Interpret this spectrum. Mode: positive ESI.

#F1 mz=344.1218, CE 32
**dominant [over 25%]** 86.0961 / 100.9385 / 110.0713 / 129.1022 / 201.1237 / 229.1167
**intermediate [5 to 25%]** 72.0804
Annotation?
By mass alone: 129.1022 C6H13N2O+, 110.0713 C5H8N3+, 86.0961 C5H12N+, 72.0804 C4H10N+. Often a marker: 110.0713 (histidine immonium), 86.0961 (leucine or isoleucine immonium); isomers are possible. Retention 312 s.

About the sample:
MS platform: Thermo Q Exactive HF-X Orbitrap
Study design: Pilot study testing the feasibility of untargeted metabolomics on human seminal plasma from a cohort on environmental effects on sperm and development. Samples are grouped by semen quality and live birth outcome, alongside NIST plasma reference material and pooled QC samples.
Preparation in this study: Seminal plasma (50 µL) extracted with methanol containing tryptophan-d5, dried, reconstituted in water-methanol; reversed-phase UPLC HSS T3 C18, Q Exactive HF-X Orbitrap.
Sample: run type: pooled QC; chromatography: Reversed phase; Acquity UPLC HSS T3 C18 (100 x 2.1mm, 1.8um); material: Seminal plasma
Project: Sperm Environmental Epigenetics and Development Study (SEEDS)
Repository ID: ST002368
